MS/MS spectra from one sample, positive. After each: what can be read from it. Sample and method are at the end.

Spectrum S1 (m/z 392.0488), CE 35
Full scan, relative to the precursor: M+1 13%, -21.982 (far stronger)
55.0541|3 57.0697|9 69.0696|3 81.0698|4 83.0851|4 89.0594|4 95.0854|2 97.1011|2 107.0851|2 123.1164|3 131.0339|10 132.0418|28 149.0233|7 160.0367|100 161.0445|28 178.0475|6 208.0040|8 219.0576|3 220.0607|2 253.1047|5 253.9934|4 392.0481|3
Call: Tentatively COc1c(CS(=O)c2nc3ccc(OC(F)F)cc3[nH]2)[nH]ccc1=O (C15H13F2N3O4S, [M+Na]+). Class: Benzimidazoles. This ion alone may not settle the call. Observed at 0.9 min.
Assigned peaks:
- 57.0697 = C4H9+
- 131.0339 = C5H7O4+
- 392.0481 = C15H13F2N3NaO4S+ precursor

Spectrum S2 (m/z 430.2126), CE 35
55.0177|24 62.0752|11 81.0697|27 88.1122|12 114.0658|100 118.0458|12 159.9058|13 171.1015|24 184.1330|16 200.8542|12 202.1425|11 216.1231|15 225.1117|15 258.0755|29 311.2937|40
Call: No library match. Formula: undetermined. Fragments with one fitting formula: 114.0658 C4H8N3O+, 88.1122 C5H14N+, 81.0697 C6H9+, 55.0177 C3H3O+. The spectrum may be mixed. Observed at 4.1 min.

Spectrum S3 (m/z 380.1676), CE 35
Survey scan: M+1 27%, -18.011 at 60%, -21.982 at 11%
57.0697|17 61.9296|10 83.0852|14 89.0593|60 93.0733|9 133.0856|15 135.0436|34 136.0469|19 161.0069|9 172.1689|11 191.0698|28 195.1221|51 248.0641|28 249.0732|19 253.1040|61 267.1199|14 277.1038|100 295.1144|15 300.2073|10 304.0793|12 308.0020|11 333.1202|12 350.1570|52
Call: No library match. Candidate ion formulas, none certain: C17H27NNaO7+ (score 0.20, explains 82%). Fragments with one fitting formula: 172.1689 C10H22NO+, 133.0856 C6H13O3+, 89.0593 C4H9O2+, 83.0852 C6H11+, 57.0697 C4H9+. Possible markers: 89.0593 (polyethylene glycol unit). Observed at 0.8 min.

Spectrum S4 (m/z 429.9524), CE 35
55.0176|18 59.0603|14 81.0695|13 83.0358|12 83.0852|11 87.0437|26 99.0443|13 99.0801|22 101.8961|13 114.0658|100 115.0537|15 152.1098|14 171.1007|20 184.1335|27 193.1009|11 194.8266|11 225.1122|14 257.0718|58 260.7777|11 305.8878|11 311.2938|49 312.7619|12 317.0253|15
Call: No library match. Formula: undetermined. Fragments with one fitting formula: 171.1007 C9H15O3+, 115.0537 C9H7+, 114.0658 C4H8N3O+, 99.0801 C6H11O+, 87.0437 C4H7O2+, 83.0852 C6H11+, 81.0695 C6H9+, 59.0603 C2H7N2+, 55.0176 C3H3O+. Observed at 4.4 min.

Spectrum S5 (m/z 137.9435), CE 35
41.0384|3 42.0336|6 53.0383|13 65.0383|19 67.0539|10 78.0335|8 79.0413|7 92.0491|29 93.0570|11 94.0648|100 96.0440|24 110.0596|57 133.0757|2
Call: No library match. Formula: undetermined. The spectrum may be mixed. Observed at 7.0 min.

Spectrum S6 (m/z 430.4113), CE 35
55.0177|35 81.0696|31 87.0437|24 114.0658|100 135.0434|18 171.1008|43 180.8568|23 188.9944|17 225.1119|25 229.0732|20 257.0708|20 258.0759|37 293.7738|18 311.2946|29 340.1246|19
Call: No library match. Formula: undetermined. Fragments with one fitting formula: 171.1008 C9H15O3+, 114.0658 C4H8N3O+, 87.0437 C4H7O2+, 81.0696 C6H9+, 55.0177 C3H3O+. Observed at 4.2 min.

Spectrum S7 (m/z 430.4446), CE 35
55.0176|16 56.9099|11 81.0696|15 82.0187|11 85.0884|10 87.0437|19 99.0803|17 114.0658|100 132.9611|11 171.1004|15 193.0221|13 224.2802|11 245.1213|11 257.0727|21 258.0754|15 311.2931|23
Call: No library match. Formula: undetermined. Fragments with one fitting formula: 171.1004 C9H15O3+, 114.0658 C4H8N3O+, 99.0803 C6H11O+, 87.0437 C4H7O2+, 81.0696 C6H9+, 55.0176 C3H3O+. Observed at 4.1 min.

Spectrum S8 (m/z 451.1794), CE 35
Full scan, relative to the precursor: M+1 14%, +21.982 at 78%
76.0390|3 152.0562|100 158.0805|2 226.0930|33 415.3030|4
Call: Tentatively Acyclovir, Nc1nc(O)c2ncn(COCCO)c2n1 (C8H11N5O3, [2M+H]+). This ion alone may not settle the call. Observed at 5.7 min.
Assigned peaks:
- 152.0562 = C5H6N5O+
- 226.0930 = C8H12N5O3+

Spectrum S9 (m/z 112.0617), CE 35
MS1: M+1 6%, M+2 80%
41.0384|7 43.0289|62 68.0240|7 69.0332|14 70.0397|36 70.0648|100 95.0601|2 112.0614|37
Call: Ion C3H6N5+, likely [M+H]+ of C3H5N5; structure open. Observed at 6.8 min.

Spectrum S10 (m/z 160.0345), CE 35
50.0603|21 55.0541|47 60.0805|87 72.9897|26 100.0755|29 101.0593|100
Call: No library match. Formula: undetermined. Observed at 7.8 min.

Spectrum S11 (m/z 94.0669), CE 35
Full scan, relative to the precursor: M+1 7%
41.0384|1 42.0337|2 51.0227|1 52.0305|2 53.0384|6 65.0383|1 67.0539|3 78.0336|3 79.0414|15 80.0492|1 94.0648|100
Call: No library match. Formula: undetermined. Fragments with one fitting formula: 53.0384 C4H5+, 51.0227 C4H3+, 42.0337 C2H4N+, 41.0384 C3H5+. Observed at 5.5 min.

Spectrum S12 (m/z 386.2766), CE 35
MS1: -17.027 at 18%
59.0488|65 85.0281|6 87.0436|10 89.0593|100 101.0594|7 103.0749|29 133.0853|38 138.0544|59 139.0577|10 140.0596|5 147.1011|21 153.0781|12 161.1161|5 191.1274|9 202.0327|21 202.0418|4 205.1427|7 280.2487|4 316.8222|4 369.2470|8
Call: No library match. Formula: undetermined. Fragments with one fitting formula: 147.1011 C7H15O3+, 138.0544 C7H8NO2+, 133.0853 C6H13O3+, 103.0749 C5H11O2+, 101.0594 C5H9O2+, 89.0593 C4H9O2+, 87.0436 C4H7O2+, 85.0281 C4H5O2+, 59.0488 C3H7O+. Possible markers: 133.0853 (polyethylene glycol unit), 89.0593 (polyethylene glycol unit). Observed at 1.2 min.

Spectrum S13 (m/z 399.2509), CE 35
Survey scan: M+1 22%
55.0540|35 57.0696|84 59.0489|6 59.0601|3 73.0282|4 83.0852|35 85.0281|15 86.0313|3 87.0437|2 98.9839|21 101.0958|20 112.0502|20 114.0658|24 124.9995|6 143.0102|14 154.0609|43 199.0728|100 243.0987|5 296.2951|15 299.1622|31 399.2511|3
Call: Tentatively Tri(butoxyethyl)phosphate, CCCCOCCOP(=O)(OCCOCCCC)OCCOCCCC (C18H39O7P, [M+H]+). Class: Organic phosphoric acids and derivatives. Observed at 4.4 min.
Ranked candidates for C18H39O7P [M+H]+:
- Tri(butoxyethyl)phosphate, CCCCOCCOP(=O)(OCCOCCCC)OCCOCCCC, p=53%
- none of these, p=47%
Assigned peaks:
- 55.0540 = C4H7+
- 57.0696 = C4H9+
- 59.0489 = C3H7O+
- 83.0852 = C6H11+
- 85.0281 = C4H5O2+
- 98.9839 = H4O4P+
- 101.0958 = C6H13O+
- 124.9995 = C2H6O4P+
- 143.0102 = C2H8O5P+
- 199.0728 = C6H16O5P+
- 243.0987 = C8H20O6P+
- 399.2511 = C18H40O7P+ precursor

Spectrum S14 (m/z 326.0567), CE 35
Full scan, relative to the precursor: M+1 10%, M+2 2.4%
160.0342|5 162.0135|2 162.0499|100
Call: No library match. Candidate ion formulas, none certain: C14H11F3N3OS+ (score 0.18, explains 83%). Observed at 7.3 min.

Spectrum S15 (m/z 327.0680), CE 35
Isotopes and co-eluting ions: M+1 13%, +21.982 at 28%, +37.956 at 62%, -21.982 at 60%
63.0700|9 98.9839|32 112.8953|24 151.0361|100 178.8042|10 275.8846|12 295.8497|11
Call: Likely inorganic or metal-containing ion. Observed at 7.1 min.

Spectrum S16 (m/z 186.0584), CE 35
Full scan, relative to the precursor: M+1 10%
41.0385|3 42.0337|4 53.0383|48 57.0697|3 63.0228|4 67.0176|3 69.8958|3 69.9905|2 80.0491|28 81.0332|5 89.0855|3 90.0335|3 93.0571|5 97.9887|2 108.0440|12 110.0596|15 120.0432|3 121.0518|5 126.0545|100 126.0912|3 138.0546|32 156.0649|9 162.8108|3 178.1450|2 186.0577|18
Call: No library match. Candidate ion formulas, none certain: C8H12NO2S+ (score 0.86, explains 87%). Top candidate: [M+H]+ of C8H11NO2S. If C8H12NO2S+: fragments: 138.0546 C7H8NO2+, 126.0545 C6H8NO2+, 110.0596 C6H8NO+, 108.0440 C6H6NO+, 81.0332 C5H5O+, 80.0491 C5H6N+, 53.0383 C4H5+, 42.0337 C2H4N+. Losses from the precursor: CH4S to 138.0546. Observed at 0.8 min.

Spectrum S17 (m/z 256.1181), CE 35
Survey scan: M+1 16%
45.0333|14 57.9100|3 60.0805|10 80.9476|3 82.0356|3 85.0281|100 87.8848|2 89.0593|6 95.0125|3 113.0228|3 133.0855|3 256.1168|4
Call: Tentatively 2-furoylcarnitine, C[N+](C)(C)CC(CC(=O)[O-])OC(=O)c1ccco1 (C12H17NO5, [M+H]+). Observed at 6.4 min.
Ranked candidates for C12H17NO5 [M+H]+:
- 2-furoylcarnitine, C[N+](C)(C)CC(CC(=O)[O-])OC(=O)c1ccco1, p=62%
- none of these, p=38%
Assigned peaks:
- 45.0333 = C2H5O+
- 60.0805 = C3H10N+
- 85.0281 = C4H5O2+
- 89.0593 = C4H9O2+
- 256.1168 = C12H18NO5+ precursor

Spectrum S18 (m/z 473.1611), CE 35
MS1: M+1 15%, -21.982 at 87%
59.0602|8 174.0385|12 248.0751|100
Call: Tentatively Acyclovir, Nc1nc(O)c2ncn(COCCO)c2n1 (C8H11N5O3, [2M+Na]+). This ion alone may not settle the call. Observed at 5.7 min.
Assigned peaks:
- 59.0602 = C2H7N2+
- 248.0751 = C8H11N5NaO3+

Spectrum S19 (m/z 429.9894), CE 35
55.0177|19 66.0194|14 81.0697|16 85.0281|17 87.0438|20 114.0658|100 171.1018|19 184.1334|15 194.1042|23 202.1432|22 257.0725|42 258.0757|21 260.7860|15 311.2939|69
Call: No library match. Formula: undetermined. Fragments with one fitting formula: 114.0658 C4H8N3O+, 87.0438 C4H7O2+, 85.0281 C4H5O2+, 81.0697 C6H9+, 55.0177 C3H3O+. Observed at 4.3 min.

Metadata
Organism: Homo sapiens
Acquired on: Thermo Orbitrap Fusion Lumos Tribrid
Time: day 28 after CAR T infusion
Treatment: CD19 CAR T cell therapy
Material: bone marrow serum
Clinical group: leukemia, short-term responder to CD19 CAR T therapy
Method: HILIC positive
This injection: outcome: Short term responders
Data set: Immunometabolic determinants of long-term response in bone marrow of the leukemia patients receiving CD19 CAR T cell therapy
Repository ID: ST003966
